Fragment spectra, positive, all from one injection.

{"spectrumId": 1, "precursor": 340.2843, "z": "1+", "data": {"278.219": 24, "277.216": [100, "C18H29O2+"], "161.133": [10, "C12H17+"], "151.112": [18, "C10H15O+"], "147.117": [10, "C11H15+"], "135.117": [12, "C10H15+"], "133.102": [10, "C10H13+"], "123.118": [9, "C9H15+"], "121.101": [16, "C9H13+"], "109.101": [16, "C8H13+"], "107.086": [14, "C8H11+"], "95.086": [20, "C7H11+"], "93.070": [15, "C7H9+"], "83.086": [15, "C6H11+"], "81.070": [24, "C6H9+"], "71.086": [9, "C5H11+"], "69.070": [16, "C5H9+"], "67.055": [14, "C5H7+"]}}
Assignment: Ion C20H38NO3+, likely [M+NH4]+ of C20H34O3; structure open. (p = 0.86). It comes off at 5.4 min.
Chance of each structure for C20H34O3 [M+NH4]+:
ethyl 9-(5-pentylfuran-2-yl)nonanoate, CCCCCc1ccc(CCCCCCCCC(=O)OCC)o1, p=0.30
11-(5-pentylfuran-2-yl)undecanoic acid, CCCCCc1ccc(CCCCCCCCCCC(=O)O)o1, p=0.04
other, p=0.66

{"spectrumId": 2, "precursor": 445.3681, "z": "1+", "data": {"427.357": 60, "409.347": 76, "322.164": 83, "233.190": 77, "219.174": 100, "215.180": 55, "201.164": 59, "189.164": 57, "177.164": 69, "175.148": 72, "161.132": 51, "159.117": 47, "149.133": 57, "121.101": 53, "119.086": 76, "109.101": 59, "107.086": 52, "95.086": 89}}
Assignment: Losses from the precursor: H2O to 427.357, 2 H2O to 409.347. Fragments with one fitting formula: 119.086 C9H11+. No confident formula. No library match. It comes off at 5.4 min.

{"spectrumId": 3, "precursor": 399.2498, "z": "1+", "data": {"299.161": [36, "C12H28O6P+"], "264.268": 16, "200.077": 10, "199.073": 100, "184.073": 19, "163.075": [13, "C10H11O2+"], "143.011": [12, "C2H8O5P+"], "137.048": 19, "123.044": [13, "C7H7O2+"], "121.101": [11, "C9H13+"], "109.101": [12, "C8H13+"], "101.096": [44, "C6H13O+"], "98.984": [17, "H4O4P+"], "95.086": [17, "C7H11+"], "83.086": [41, "C6H11+"], "81.070": [14, "C6H9+"], "57.070": [78, "C4H9+"], "55.055": [31, "C4H7+"]}}
Assignment: [M+H]+ of C18H39O7P; best candidate, uncertain: Tri(butoxyethyl)phosphate, CCCCOCCOP(=O)(OCCOCCCC)OCCOCCCC. (p = 0.66). It comes off at 5.4 min.
Chance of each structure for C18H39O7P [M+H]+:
Tri(butoxyethyl)phosphate, CCCCOCCOP(=O)(OCCOCCCC)OCCOCCCC, p=0.66
tris[2-(2-methylpropoxy)ethyl] phosphate, CC(C)COCCOP(=O)(OCCOCC(C)C)OCCOCC(C)C, p=0.03
tris(2-butan-2-yloxyethyl) phosphate, CCC(C)OCCOP(=O)(OCCOC(C)CC)OCCOC(C)CC, p=0.03
other, p=0.28

{"spectrumId": 4, "precursor": 349.2349, "z": "1+", "data": {"349.235": [100, "precursor"], "331.195": 2, "263.129": 1, "209.115": [5, "C10H18NaO3+"], "135.118": [1, "C10H15+"], "123.044": [3, "C7H7O2+"], "121.103": [2, "C9H13+"], "119.087": 2, "109.103": [2, "C8H13+"], "107.087": [2, "C8H11+"], "105.071": [1, "C8H9+"], "95.085": [3, "C7H11+"], "93.071": [1, "C7H9+"], "89.061": 2, "83.086": [1, "C6H11+"], "81.070": [3, "C6H9+"], "69.070": [3, "C5H9+"], "57.071": [2, "C4H9+"]}}
Assignment: Best ion formula, uncertain: C19H34NaO4+. This scan alone may not settle the call. (p = 0.73). It comes off at 5.4 min.

{"spectrumId": 5, "precursor": 409.3441, "z": "1+", "data": {"409.347": [37, "precursor"], "391.322": 51, "177.164": [28, "C13H21+"], "175.148": [28, "C13H19+"], "169.026": 100, "149.096": [86, "C10H13O+"], "135.117": [30, "C10H15+"], "123.044": 84, "121.101": [39, "C9H13+"], "119.086": [30, "C9H11+"], "113.000": 67, "109.101": [58, "C8H13+"], "107.086": [27, "C8H11+"], "97.101": [33, "C7H13+"], "95.086": [74, "C7H11+"], "83.086": [32, "C6H11+"], "81.070": [46, "C6H9+"], "69.070": [35, "C5H9+"]}}
Assignment: Best ion formula, uncertain: C29H45O+. This ion alone may not settle the call. (p = 0.84). It comes off at 5.4 min.

{"spectrumId": 6, "precursor": 194.1173, "z": "1+", "data": {"194.118": [100, "precursor"], "177.054": 13, "175.149": 7, "167.070": 13, "149.962": 10, "145.029": 8, "135.117": [7, "C10H15+"], "135.044": [56, "C8H7O2+"], "133.101": [7, "C10H13+"], "131.974": 7, "123.117": [7, "C9H15+"], "113.964": 9, "109.101": [10, "C8H13+"], "95.086": [15, "C7H11+"], "95.050": [8, "C6H7O+"], "93.070": [7, "C7H9+"], "81.070": [15, "C6H9+"], "58.066": [19, "C3H8N+"]}}
Assignment: Ion C11H16NO2+, likely [M+H]+ of C11H15NO2; structure open. (p = 0.78). It comes off at 5.4 min.

{"spectrumId": 7, "precursor": 321.2399, "z": "1+", "data": {"321.242": [43, "precursor"], "303.231": [59, "C20H31O2+"], "205.159": [48, "C14H21O+"], "151.097": 41, "135.117": [60, "C10H15+"], "121.101": [79, "C9H13+"], "119.086": [45, "C9H11+"], "109.101": [56, "C8H13+"], "107.085": [47, "C8H11+"], "95.086": [85, "C7H11+"], "93.070": [59, "C7H9+"], "89.060": 58, "83.086": [43, "C6H11+"], "81.070": [100, "C6H9+"], "71.086": [47, "C5H11+"], "69.070": [62, "C5H9+"], "67.055": [57, "C5H7+"], "62.060": 51}}
Assignment: Ion C20H33O3+, likely [M+H]+ of C20H32O3; structure open. (p = 0.80). It comes off at 5.4 min.

{"spectrumId": 8, "precursor": 452.2825, "z": "1+", "data": {"357.279": [36, "C24H37O2+"], "313.274": [21, "C19H37O3+"], "282.279": [25, "C18H36NO+"], "162.022": [100, "C5H8NO3S+"], "161.133": [18, "C12H17+"], "133.086": 30, "123.117": [21, "C9H15+"], "121.101": [28, "C9H13+"], "109.101": [29, "C8H13+"], "107.086": [21, "C8H11+"], "95.085": [45, "C7H11+"], "89.060": 66, "85.102": [17, "C6H13+"], "84.081": [33, "C5H10N+"], "81.070": [39, "C6H9+"], "74.006": [21, "C2H4NS+"], "71.086": [24, "C5H11+"], "57.070": [26, "C4H9+"]}}
Assignment: Best ion formula, uncertain: C25H42NO4S+. This scan alone may not settle the call. (p = 0.72). It comes off at 5.4 min.
Chance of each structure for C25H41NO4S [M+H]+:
CC(=O)NC(CS(=O)CC=C(C)CCC=C(C)CCC=C(C)CCC=C(C)C)C(=O)O, p=0.33
other, p=0.67

{"spectrumId": 9, "precursor": 325.2383, "z": "1+", "data": {"307.226": [7, "C19H31O3+"], "294.214": 23, "293.211": [100, "C18H29O3+"], "275.201": [5, "C18H27O2+"], "135.117": [6, "C10H15+"], "125.096": [10, "C8H13O+"], "121.101": [7, "C9H13+"], "109.101": [7, "C8H13+"], "107.086": [9, "C8H11+"], "99.080": [9, "C6H11O+"], "97.101": [11, "C7H13+"], "95.086": [10, "C7H11+"], "93.070": [7, "C7H9+"], "83.086": [7, "C6H11+"], "81.070": [10, "C6H9+"], "71.086": [15, "C5H11+"], "69.070": [7, "C5H9+"], "67.055": [7, "C5H7+"]}}
Assignment: Tentatively the lipid FA 18:3;O2 methyl ester (C19H32O4, [M+H]+). (p = 0.65). It comes off at 5.4 min.

{"spectrumId": 10, "precursor": 363.2912, "z": "1+", "data": {"345.206": 17, "323.260": [11, "C20H35O3+"], "226.021": 17, "163.075": [39, "C10H11O2+"], "149.060": [23, "C9H9O2+"], "137.062": 35, "123.044": [100, "C7H7O2+"], "121.103": [14, "C9H13+"], "109.102": [13, "C8H13+"], "107.087": [12, "C8H11+"], "95.085": [17, "C7H11+"], "93.071": [15, "C7H9+"], "85.066": [13, "C5H9O+"], "83.086": [13, "C6H11+"], "81.070": [25, "C6H9+"], "71.086": [13, "C5H11+"], "69.070": [37, "C5H9+"], "57.070": [37, "C4H9+"]}}
Assignment: Best ion formula, uncertain: C23H39O3+. (p = 0.56). It comes off at 5.5 min.
Chance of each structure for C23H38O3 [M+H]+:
2-[(Z,2R)-2-hydroxyheptadec-8-enyl]benzene-1,4-diol, CCCCCCCCC=CCCCCCC(O)Cc1cc(O)ccc1O, p=0.05
Hansfordiol G, CCC(O)CCCCCC=CCCCCCCCc1cc(O)cc(O)c1, p=0.04
Hansfordiol E, CC(O)CCCCCCC=CCCCCCCCc1cc(O)cc(O)c1, p=0.04
other, p=0.87

{"spectrumId": 11, "precursor": 539.3342, "z": "1+", "data": {"281.078": [14, "C10H18O7P+"], "155.010": [15, "C3H8O5P+"], "146.089": 8, "145.086": [100, "C7H13O3+"], "97.101": 3, "89.060": [4, "C4H9O2+"], "83.086": 3, "71.049": [13, "C4H7O+"], "57.034": 3}}
Assignment: Best ion formula, uncertain: C26H52O9P+. It comes off at 5.5 min.

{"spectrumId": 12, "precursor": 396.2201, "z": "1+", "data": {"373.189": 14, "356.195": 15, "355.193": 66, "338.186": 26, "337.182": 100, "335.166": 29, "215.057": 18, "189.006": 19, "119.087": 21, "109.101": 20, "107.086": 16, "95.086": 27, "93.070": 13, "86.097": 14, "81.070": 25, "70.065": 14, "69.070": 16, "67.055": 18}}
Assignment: Ranked ion formulas (unconfirmed): C21H34NO4S+ (87% of fragment height). The first would be C21H33NO4S as [M+H]+. Under C21H34NO4S+: peaks explained: 355.193 C19H31O4S+, 337.182 C19H29O3S+, 335.166 C19H27O3S+, 119.087 C9H11+, 109.101 C8H13+, 107.086 C8H11+, 95.086 C7H11+, 93.070 C7H9+, 86.097 C5H12N+, 81.070 C6H9+, 70.065 C4H8N+, 69.070 C5H9+, 67.055 C5H7+. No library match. It comes off at 5.5 min.

{"spectrumId": 13, "precursor": 293.2463, "z": "1+", "data": {"277.216": [21, "C18H29O2+"], "151.112": [13, "C10H15O+"], "149.133": [14, "C11H17+"], "147.117": [12, "C11H15+"], "137.133": [15, "C10H17+"], "135.117": [14, "C10H15+"], "133.101": [13, "C10H13+"], "123.117": [31, "C9H15+"], "121.101": [24, "C9H13+"], "109.101": [58, "C8H13+"], "107.086": [17, "C8H11+"], "95.086": [100, "C7H11+"], "93.070": [22, "C7H9+"], "83.086": [13, "C6H11+"], "81.070": [97, "C6H9+"], "79.055": [12, "C6H7+"], "69.070": [17, "C5H9+"], "67.055": [63, "C5H7+"]}}
Assignment: Tentatively the lipid FA 18:3 methyl ester (C19H32O2, [M+H]+). This scan alone may not settle the call. (p = 0.53). It comes off at 5.5 min.

{"spectrumId": 14, "precursor": 607.4552, "z": "1+", "data": {"607.455": [100, "precursor"], "338.237": 12, "337.234": 57, "337.197": [2, "C17H30NaO5+"], "293.214": [6, "C18H29O3+"], "165.093": 2, "145.088": 4, "121.102": 2, "107.087": 2, "95.087": [4, "C7H11+"], "93.071": [4, "C7H9+"], "86.097": 4, "84.081": 2, "81.070": [3, "C6H9+"]}}
Assignment: Best ion formula, uncertain: C34H64NaO7+. It comes off at 5.5 min.

{"spectrumId": 15, "precursor": 585.4742, "z": "1+", "data": {"297.242": [48, "C18H33O3+"], "280.235": 23, "279.231": [100, "C18H31O2+"], "261.221": [31, "C18H29O+"], "243.210": [15, "C18H27+"], "161.133": [17, "C12H17+"], "147.117": [15, "C11H15+"], "135.117": [20, "C10H15+"], "133.102": [16, "C10H13+"], "123.117": [27, "C9H15+"], "121.101": [20, "C9H13+"], "109.101": [40, "C8H13+"], "97.101": [18, "C7H13+"], "95.086": [56, "C7H11+"], "83.086": [17, "C6H11+"], "81.070": [53, "C6H9+"], "69.070": [16, "C5H9+"], "67.055": [23, "C5H7+"]}}
Assignment: Best ion formula, uncertain: C34H65O7+. It comes off at 5.5 min.

{"spectrumId": 16, "precursor": 405.2533, "z": "1+", "data": {"405.254": [64, "precursor"], "391.229": 5, "390.226": 27, "389.223": [40, "C25H29N2O2+"], "350.194": 30, "349.191": [100, "C22H25N2O2+"], "347.175": [7, "C22H23N2O2+"], "334.166": 9, "333.162": [12, "C21H21N2O2+"], "332.164": [19, "C22H22NO2+"], "218.154": [6, "C14H20NO+"], "216.138": [8, "C14H18NO+"], "204.122": 6, "203.118": [50, "C12H15N2O+"], "202.123": [5, "C13H16NO+"], "188.107": [14, "C12H14NO+"], "188.094": 5, "123.044": [5, "C7H7O2+"]}}
Assignment: Ion C26H33N2O2+, likely [M+H]+ of C26H32N2O2; structure open. This scan alone may not settle the call. (p = 0.77). It comes off at 5.5 min.

{"spectrumId": 17, "precursor": 309.2414, "z": "1+", "data": {"292.263": 100, "277.216": [71, "C18H29O2+"], "149.133": [33, "C11H17+"], "147.119": 26, "135.117": [76, "C10H15+"], "133.101": [26, "C10H13+"], "123.117": [27, "C9H15+"], "121.101": [78, "C9H13+"], "109.101": [50, "C8H13+"], "107.086": [40, "C8H11+"], "97.101": [49, "C7H13+"], "95.086": [74, "C7H11+"], "93.070": [38, "C7H9+"], "83.086": [59, "C6H11+"], "81.070": [77, "C6H9+"], "69.070": [50, "C5H9+"], "67.055": [45, "C5H7+"], "57.070": [44, "C4H9+"]}}
Assignment: Ion formula C19H33O3+; adduct and structure open. Class: Fatty Acyls. (p = 1.00). It comes off at 5.5 min.

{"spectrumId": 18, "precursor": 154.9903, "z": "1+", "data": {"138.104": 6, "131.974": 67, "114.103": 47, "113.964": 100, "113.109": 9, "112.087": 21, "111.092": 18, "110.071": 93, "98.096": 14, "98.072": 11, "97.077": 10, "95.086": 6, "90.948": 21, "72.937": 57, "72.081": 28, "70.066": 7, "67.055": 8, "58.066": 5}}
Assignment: Probably not a sample metabolite as such: iron adduct ion, FeC4H7N2O+. (p = 0.95). It comes off at 5.5 min.

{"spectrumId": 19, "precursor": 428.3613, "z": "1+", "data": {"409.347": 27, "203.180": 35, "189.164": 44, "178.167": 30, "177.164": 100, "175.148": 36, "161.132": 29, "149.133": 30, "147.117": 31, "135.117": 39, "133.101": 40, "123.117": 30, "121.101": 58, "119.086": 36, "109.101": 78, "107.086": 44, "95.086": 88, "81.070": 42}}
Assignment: Ion formula C29H47O2+; adduct and structure open. The selected precursor is its M+1 isotope peak. (p = 0.97). It comes off at 5.6 min.

{"spectrumId": 20, "precursor": 101.0711, "z": "1+", "data": {"101.071": [7, "precursor"], "72.081": 5, "60.081": 4, "60.045": [17, "C2H6NO+"], "59.061": [100, "C2H7N2+"], "56.965": 4, "56.050": [4, "C3H6N+"], "55.055": 5}}
Assignment: Ion C4H9N2O+, likely [M+H]+ of C4H8N2O; structure open. Class: Carboxylic acids and derivatives. This scan alone may not settle the call. (p = 0.86). It comes off at 5.6 min.
Chance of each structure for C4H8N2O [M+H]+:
CC(=O)N(C)C=N (in silico), p=0.18
other, p=0.82

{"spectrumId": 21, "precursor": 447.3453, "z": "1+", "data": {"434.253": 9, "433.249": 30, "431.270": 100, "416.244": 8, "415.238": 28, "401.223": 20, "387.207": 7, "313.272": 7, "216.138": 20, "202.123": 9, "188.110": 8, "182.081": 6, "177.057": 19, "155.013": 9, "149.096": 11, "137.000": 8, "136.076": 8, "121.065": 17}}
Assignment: Best ion formula, uncertain: C28H47O4+. This scan alone may not settle the call. Much of the strong signal is not assigned to this ion. It comes off at 5.6 min.

{"spectrumId": 22, "precursor": 482.4015, "z": "1+", "data": {"441.373": 35, "423.362": 54, "215.180": [38, "C16H23+"], "203.180": [57, "C15H23+"], "189.164": [38, "C14H21+"], "177.164": [33, "C13H21+"], "175.148": [38, "C13H19+"], "163.148": [74, "C12H19+"], "161.132": [41, "C12H17+"], "149.133": [47, "C11H17+"], "135.117": [48, "C10H15+"], "121.101": [46, "C9H13+"], "111.081": [41, "C7H11O+"], "109.101": [74, "C8H13+"], "107.086": [43, "C8H11+"], "95.086": [100, "C7H11+"], "89.060": 54, "81.070": [37, "C6H9+"]}}
Assignment: Ion formula C25H56NO7+; adduct and structure open. Class: Organooxygen compounds. This scan alone may not settle the call. (p = 0.98). It comes off at 5.6 min.

{"spectrumId": 23, "precursor": 467.2762, "z": "1+", "data": {"449.267": [9, "C22H42O7P+"], "314.276": 25, "313.273": [100, "C19H37O3+"], "188.071": 13, "155.010": [58, "C3H8O5P+"], "137.000": [6, "C3H6O4P+"], "123.117": [5, "C9H15+"], "109.101": [10, "C8H13+"], "98.984": [15, "H4O4P+"], "95.086": [19, "C7H11+"], "89.060": [6, "C4H9O2+"], "85.101": [13, "C6H13+"], "83.086": [10, "C6H11+"], "81.070": [12, "C6H9+"], "71.086": [20, "C5H11+"], "69.070": [6, "C5H9+"], "67.055": [5, "C5H7+"], "57.070": [23, "C4H9+"]}}
Assignment: Best ion formula, uncertain: C22H44O8P+. (p = 0.68). It comes off at 5.6 min.

{"spectrumId": 24, "precursor": 280.2623, "z": "1+", "data": {"280.262": [39, "precursor"], "263.237": [49, "C18H31O+"], "245.226": [42, "C18H29+"], "147.117": [21, "C11H15+"], "133.101": [25, "C10H13+"], "123.117": [38, "C9H15+"], "121.101": [22, "C9H13+"], "109.101": [68, "C8H13+"], "107.086": [22, "C8H11+"], "97.101": [49, "C7H13+"], "95.086": [96, "C7H11+"], "83.086": [57, "C6H11+"], "81.070": [100, "C6H9+"], "71.086": [23, "C5H11+"], "69.070": [58, "C5H9+"], "67.055": [57, "C5H7+"], "57.070": [31, "C4H9+"], "55.055": [22, "C4H7+"]}}
Assignment: Tentatively the lipid FA 18:2 amide (C18H33NO, [M+H]+). (p = 0.66). It comes off at 5.6 min.

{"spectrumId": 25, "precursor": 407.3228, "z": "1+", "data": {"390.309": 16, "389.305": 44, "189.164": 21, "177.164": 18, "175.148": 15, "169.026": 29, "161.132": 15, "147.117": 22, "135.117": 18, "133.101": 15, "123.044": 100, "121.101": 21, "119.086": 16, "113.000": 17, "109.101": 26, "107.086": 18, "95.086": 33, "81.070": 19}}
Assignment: Fragments with one fitting formula: 135.117 C10H15+, 133.101 C10H13+, 119.086 C9H11+. No confident formula. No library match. It comes off at 5.6 min.

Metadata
Source: Mus musculus
MS platform: Q-Exactive
Preparation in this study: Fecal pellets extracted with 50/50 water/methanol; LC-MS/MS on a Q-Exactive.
Setting: On counter
Latitude and longitude as deposited: 32.84 N, 117.26 W
Material: feces
Dose: 4 weeks
Extract: 50/50 water/methanol
Genotype: LDLR knockout
Treatment: room air control
Cage: 11
Medium: high-fat diet
Time: collection 1
Title: Mouse Fecal Metabolites
